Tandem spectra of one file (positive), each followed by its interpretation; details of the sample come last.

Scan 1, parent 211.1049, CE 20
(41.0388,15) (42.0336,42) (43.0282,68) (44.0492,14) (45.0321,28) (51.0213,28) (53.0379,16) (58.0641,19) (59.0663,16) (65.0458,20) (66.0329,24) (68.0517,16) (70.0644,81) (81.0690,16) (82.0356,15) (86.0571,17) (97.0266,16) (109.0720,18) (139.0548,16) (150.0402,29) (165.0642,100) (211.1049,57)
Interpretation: Formula candidates: C10H15N2O3+ (score 0.17, explains 72%). Mass differences fit C2H6O to 165.0642. Small ions: 70.0644 C4H8N+, 58.0641 C3H8N+, 45.0321 C2H5O+, 44.0492 C2H6N+, 42.0336 C2H4N+, 41.0388 C3H5+. Commonly read as 70.0644 (proline immonium), though other structures fit. RT = 5.2 min

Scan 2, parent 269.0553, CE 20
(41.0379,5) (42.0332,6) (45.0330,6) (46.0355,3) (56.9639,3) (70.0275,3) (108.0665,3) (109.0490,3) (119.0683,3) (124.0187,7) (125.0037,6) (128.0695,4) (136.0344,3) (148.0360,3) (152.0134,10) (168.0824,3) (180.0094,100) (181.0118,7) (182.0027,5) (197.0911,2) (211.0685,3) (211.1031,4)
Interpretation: Small ions: 45.0330 C2H5O+, 42.0332 C2H4N+. RT = 5.2 min

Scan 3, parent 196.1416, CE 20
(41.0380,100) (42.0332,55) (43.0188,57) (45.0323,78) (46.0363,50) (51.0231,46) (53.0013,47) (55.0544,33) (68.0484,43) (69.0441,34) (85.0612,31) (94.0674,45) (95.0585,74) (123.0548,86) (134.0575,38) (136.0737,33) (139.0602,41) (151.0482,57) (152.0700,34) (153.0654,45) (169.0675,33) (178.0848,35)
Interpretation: Formula candidates: C10H18N3O+ (score 0.13, explains 59%). Small ions: 69.0441 C3H5N2+, 55.0544 C4H7+, 45.0323 C2H5O+, 43.0188 C2H3O+, 42.0332 C2H4N+, 41.0380 C3H5+. RT = 5.2 min

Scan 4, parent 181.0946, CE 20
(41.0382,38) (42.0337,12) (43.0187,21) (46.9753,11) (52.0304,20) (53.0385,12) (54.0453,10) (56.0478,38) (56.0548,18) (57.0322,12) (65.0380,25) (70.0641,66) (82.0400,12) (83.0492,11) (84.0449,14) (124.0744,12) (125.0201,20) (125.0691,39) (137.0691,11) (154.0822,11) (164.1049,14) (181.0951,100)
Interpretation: Best ion formula, uncertain: C9H13N2O2+. This scan alone may not settle the call. RT = 5.3 min.
Assigned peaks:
- 41.0382 C3H5+
- 42.0337 C2H4N+
- 43.0187 C2H3O+
- 53.0385 C4H5+
- 56.0478 C3H6N+
- 57.0322 C3H5O+
- 65.0380 C5H5+
- 70.0641 C4H8N+
- 83.0492 C5H7O+ (C4H6N2O lost)
- 84.0449 C4H6NO+ (C5H7NO lost)
- 124.0744 C7H10NO+ (C2H3NO lost)
- 125.0691 C6H9N2O+ (C3H4O lost)
- 137.0691 C7H9N2O+ (C2H4O lost)
- 181.0951 precursor

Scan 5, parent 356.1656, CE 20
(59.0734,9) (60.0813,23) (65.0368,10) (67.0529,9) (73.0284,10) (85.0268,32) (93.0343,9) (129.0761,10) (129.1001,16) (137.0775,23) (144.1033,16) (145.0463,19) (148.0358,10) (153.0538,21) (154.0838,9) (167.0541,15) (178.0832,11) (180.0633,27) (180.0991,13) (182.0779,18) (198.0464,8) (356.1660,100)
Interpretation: Best ion formula, uncertain: C17H26NO7+. This scan alone may not settle the call. RT = 5.3 min.
Assigned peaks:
- 60.0813 C3H10N+
- 65.0368 C5H5+
- 67.0529 C5H7+
- 73.0284 C3H5O2+
- 85.0268 C4H5O2+
- 93.0343 C6H5O+
- 153.0538 C8H9O3+
- 154.0838 C8H12NO2+
- 167.0541 C5H11O6+
- 180.0633 C9H10NO3+
- 180.0991 C10H14NO2+
- 356.1660 precursor

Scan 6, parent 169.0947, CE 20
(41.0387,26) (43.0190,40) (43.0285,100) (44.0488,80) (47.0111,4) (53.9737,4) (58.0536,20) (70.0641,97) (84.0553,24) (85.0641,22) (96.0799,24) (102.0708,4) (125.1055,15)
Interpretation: [M+H]+ of C8H12N2O2; best candidate, uncertain: Cyclo(-Ala-Pro), CC1N=C(O)C2CCCN2C1=O. Likely class: Carboxylic acids and derivatives. This scan alone may not settle the call. RT = 5.3 min.
Candidates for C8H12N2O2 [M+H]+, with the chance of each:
- 61% Cyclo(-Ala-Pro), CC1N=C(O)C2CCCN2C1=O
- 39% something else
Assigned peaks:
- 41.0387 C3H5+
- 43.0190 C2H3O+
- 44.0488 C2H6N+
- 70.0641 C4H8N+ (C4H5NO2 lost)
- 85.0641 C5H9O+ (C3H4N2O lost)
- 96.0799 C6H10N+ (C2H3NO2 lost)
- 125.1055 C7H13N2+ (CO2 lost)

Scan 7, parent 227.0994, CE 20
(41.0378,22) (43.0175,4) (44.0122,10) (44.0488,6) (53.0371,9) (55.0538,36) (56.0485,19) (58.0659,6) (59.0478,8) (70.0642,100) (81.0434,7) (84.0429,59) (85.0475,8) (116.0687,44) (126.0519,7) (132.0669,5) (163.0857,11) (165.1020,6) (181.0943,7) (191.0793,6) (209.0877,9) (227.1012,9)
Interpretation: Ion C10H15N2O4+, likely [M+H]+ of C10H14N2O4; structure open. Likely class: Carboxylic acids and derivatives. RT = 5.4 min.
Assigned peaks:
- 41.0378 C3H5+
- 43.0175 C2H3O+
- 44.0122 CH2NO+
- 44.0488 C2H6N+
- 53.0371 C4H5+
- 55.0538 C4H7+
- 56.0485 C3H6N+
- 58.0659 C3H8N+
- 59.0478 C3H7O+
- 70.0642 C4H8N+
- 81.0434 C4H5N2+
- 84.0429 C4H6NO+
- 116.0687 C5H10NO2+
- 163.0857 C9H11N2O+ (CH2O2 + H2O lost)
- 165.1020 C9H13N2O+ (CH2O3 lost)
- 181.0943 C9H13N2O2+ (CH2O2 lost)
- 191.0793 C10H11N2O2+ (2 H2O lost)
- 227.1012 precursor

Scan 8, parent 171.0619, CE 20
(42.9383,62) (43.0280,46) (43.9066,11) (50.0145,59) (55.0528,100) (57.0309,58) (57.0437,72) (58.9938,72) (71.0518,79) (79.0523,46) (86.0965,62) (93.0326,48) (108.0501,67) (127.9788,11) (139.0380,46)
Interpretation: Small ions: 55.0528 C4H7+. RT = 5.5 min

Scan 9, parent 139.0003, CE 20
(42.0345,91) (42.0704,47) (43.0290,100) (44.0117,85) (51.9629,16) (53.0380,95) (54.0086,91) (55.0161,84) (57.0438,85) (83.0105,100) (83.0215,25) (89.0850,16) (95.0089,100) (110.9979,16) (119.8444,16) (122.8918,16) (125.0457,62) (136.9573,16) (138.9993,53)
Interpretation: Small ions: 55.0161 C3H3O+. RT = 5.5 min

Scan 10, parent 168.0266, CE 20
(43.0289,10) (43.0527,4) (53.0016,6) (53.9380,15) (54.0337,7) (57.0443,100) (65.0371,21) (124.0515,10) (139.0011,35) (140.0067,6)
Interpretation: Small ions: 54.0337 C3H4N+. RT = 5.5 min

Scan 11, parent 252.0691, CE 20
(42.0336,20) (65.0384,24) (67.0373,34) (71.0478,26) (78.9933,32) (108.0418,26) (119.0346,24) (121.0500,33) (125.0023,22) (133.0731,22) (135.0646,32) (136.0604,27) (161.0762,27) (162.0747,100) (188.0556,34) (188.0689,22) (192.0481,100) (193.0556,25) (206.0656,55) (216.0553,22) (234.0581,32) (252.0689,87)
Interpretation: The ion is C9H10N5O4+. This scan alone may not settle the call. RT = 5.5 min

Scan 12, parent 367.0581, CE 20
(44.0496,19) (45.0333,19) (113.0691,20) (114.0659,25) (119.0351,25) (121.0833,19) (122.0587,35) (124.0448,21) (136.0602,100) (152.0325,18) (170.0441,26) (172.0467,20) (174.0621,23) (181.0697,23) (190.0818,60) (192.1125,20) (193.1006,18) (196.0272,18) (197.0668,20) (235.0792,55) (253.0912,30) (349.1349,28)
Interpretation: Small ions: 45.0333 C2H5O+, 44.0496 C2H6N+. RT = 5.5 min

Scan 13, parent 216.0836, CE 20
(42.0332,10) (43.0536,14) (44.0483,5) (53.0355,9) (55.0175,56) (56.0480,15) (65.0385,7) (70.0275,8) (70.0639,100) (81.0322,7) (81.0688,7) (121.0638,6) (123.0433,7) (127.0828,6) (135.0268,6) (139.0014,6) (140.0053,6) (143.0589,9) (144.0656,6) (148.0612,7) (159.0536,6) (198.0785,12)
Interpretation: Formula candidates: C9H14NO5+ (score 0.37, explains 79%). Small ions: 70.0639 C4H8N+, 70.0275 C3H4NO+, 56.0480 C3H6N+, 44.0483 C2H6N+, 43.0536 C3H7+, 42.0332 C2H4N+. Commonly read as 70.0639 (proline immonium), though other structures fit. RT = 5.5 min

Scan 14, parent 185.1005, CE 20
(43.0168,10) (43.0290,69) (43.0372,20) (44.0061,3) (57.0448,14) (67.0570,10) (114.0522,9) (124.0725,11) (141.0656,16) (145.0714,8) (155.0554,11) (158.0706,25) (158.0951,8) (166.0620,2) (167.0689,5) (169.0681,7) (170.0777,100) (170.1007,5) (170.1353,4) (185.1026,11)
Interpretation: Small ions: 57.0448 C2H5N2+, 43.0168 C2H3O+. RT = 5.5 min

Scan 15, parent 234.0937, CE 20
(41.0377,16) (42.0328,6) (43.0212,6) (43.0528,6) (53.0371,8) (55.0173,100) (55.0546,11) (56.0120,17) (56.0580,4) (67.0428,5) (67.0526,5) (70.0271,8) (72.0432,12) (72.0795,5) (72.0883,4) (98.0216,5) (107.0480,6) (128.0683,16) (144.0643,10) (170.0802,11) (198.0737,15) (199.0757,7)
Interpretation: Ion C9H16NO6+, likely [M+H]+ of C9H15NO6; structure open. This scan alone may not settle the call. RT = 5.5 min.
Assigned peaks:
- 41.0377 C3H5+
- 42.0328 C2H4N+
- 43.0528 C3H7+
- 53.0371 C4H5+
- 55.0173 C3H3O+
- 55.0546 C4H7+
- 56.0120 C2H2NO+
- 67.0526 C5H7+
- 70.0271 C3H4NO+
- 72.0432 C3H6NO+
- 72.0795 C4H10N+
- 98.0216 C4H4NO2+
- 107.0480 C7H7O+
- 128.0683 C6H10NO2+
- 144.0643 C6H10NO3+ (C3H6O3 lost)
- 170.0802 C8H12NO3+ (CH2O2 + H2O lost)
- 198.0737 C9H12NO4+ (2 H2O lost)

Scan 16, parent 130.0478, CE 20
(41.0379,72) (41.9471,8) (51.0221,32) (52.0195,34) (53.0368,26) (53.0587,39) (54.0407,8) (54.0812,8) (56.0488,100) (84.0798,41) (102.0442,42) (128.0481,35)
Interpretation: Ion C5H8NO3+, likely [M+H]+ of C5H7NO3; structure open. This scan alone may not settle the call. RT = 5.6 min.
Candidates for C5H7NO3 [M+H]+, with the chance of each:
- 23% Pyroglutamic acid, O=C1CCC(C(=O)O)N1
- 10% 4-hydroxy-2,3-dihydro-1H-pyrrole-2-carboxylic acid, O=C(O)C1CC(O)=CN1
- 6% 3,6-dihydro-2H-oxazine-6-carboxylic acid, O=C(O)C1C=CCNO1
- 3% 6-oxa-1-azabicyclo[3.1.0]hexane-2-carboxylic acid, O=C(O)C1CCC2ON21
- 3% 2-amino-3-oxopent-4-enoic acid, C=CC(=O)C(N)C(=O)O
- 55% something else
Assigned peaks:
- 41.0379 C3H5+ (C2H3NO3 lost)
- 51.0221 C4H3+ (CH5NO3 lost)
- 52.0195 C3H2N+ (C2H6O3 lost)
- 53.0368 C4H5+ (CH3NO3 lost)
- 56.0488 C3H6N+ (C2H2O3 lost)

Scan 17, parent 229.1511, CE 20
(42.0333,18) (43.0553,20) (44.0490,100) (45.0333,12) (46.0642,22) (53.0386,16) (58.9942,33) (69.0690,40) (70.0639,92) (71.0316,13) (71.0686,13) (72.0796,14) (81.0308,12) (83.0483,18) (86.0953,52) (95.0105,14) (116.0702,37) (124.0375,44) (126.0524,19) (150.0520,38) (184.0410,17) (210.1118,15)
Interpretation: Ion C11H21N2O3+, likely [M+H]+ of C11H20N2O3; structure open. Likely class: Carboxylic acids and derivatives. This scan alone may not settle the call. RT = 5.6 min.
Assigned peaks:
- 42.0333 C2H4N+
- 43.0553 C3H7+
- 44.0490 C2H6N+
- 45.0333 C2H5O+
- 46.0642 C2H8N+
- 53.0386 C4H5+
- 69.0690 C5H9+
- 70.0639 C4H8N+
- 72.0796 C4H10N+
- 83.0483 C5H7O+
- 86.0953 C5H12N+
- 95.0105 C5H3O2+
- 116.0702 C5H10NO2+
- 124.0375 C6H6NO2+

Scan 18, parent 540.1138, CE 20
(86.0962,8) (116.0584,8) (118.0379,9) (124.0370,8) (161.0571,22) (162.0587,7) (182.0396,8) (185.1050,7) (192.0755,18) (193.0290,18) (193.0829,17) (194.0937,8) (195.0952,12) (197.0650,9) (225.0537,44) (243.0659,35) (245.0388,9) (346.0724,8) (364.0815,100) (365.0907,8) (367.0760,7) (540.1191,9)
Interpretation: Mass differences fit C6H8O6 to 364.0815. Small ions: 86.0962 C5H12N+. RT = 5.7 min

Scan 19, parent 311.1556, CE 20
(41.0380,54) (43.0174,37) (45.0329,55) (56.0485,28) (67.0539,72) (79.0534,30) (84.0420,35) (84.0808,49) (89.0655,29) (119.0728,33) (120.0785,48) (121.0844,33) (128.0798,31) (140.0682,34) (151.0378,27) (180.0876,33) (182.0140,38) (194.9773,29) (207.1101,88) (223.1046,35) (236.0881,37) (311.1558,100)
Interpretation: Small ions: 121.0844 C5H13O3+, 84.0808 C5H10N+, 56.0485 C3H6N+, 45.0329 C2H5O+, 43.0174 C2H3O+, 41.0380 C3H5+. Commonly read as 84.0808 (lysine or pipecolate immonium), though other structures fit. RT = 5.7 min

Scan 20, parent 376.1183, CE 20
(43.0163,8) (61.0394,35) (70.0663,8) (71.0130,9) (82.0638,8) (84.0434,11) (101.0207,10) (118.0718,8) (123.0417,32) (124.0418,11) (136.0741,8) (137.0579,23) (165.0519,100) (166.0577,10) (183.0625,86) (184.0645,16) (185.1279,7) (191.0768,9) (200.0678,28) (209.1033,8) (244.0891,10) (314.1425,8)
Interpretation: Best ion formula, uncertain: C15H22NO10+. The call may need more than this one scan. RT = 5.7 min.
Assigned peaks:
- 43.0163 C2H3O+
- 71.0130 C3H3O2+
- 123.0417 C7H7O2+
- 137.0579 C8H9O2+
- 165.0519 C9H9O3+
- 183.0625 C9H11O4+
- 200.0678 C12H10NO2+

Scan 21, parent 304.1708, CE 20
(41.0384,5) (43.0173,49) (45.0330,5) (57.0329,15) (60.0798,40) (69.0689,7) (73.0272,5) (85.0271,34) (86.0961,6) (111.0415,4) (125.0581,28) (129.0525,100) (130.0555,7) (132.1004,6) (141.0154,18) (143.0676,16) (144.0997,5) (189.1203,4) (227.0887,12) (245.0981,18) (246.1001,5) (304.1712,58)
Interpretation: A weak lead: CAR 7:1;O2, C14H25NO6, [M+H]+. RT = 5.7 min.
Assigned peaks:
- 41.0384 C3H5+
- 43.0173 C2H3O+
- 45.0330 C2H5O+
- 57.0329 C3H5O+
- 60.0798 C3H10N+
- 69.0689 C5H9+
- 73.0272 C3H5O2+
- 85.0271 C4H5O2+
- 86.0961 C5H12N+
- 125.0581 C7H9O2+
- 129.0525 C6H9O3+
- 132.1004 C6H14NO2+
- 144.0997 C7H14NO2+
- 227.0887 C11H15O5+ (C3H11NO lost)
- 245.0981 C11H17O6+ (C3H9N lost)
- 304.1712 precursor

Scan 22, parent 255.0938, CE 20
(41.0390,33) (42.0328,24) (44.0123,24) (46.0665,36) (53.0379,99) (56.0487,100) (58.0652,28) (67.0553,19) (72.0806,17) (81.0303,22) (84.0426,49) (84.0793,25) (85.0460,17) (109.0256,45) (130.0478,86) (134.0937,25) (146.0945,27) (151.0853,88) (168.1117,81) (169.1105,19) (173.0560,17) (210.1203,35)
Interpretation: Formula candidates: C11H15N2O5+ (score 0.12, explains 88%). Small ions: 84.0793 C5H10N+, 72.0806 C4H10N+, 67.0553 C5H7+, 58.0652 C3H8N+, 56.0487 C3H6N+, 46.0665 C2H8N+, 42.0328 C2H4N+, 41.0390 C3H5+. Commonly read as 84.0793 (lysine or pipecolate immonium), though other structures fit. RT = 5.7 min

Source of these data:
Sample origin: Homo sapiens
Acquired on: Bruker TIMS tof MS
Preparation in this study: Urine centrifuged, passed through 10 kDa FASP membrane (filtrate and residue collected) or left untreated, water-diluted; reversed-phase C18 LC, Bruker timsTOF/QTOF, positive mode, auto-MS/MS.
Sample: material: urine; extract: FASP filtrate; sample source: Urine; chromatography: Reversed phase; Bruker Intensity Solo 1.8 C18-2 (2.1 × 100 mm 1.8 μm 90 Å); factor: Metabolite peak Area
Project: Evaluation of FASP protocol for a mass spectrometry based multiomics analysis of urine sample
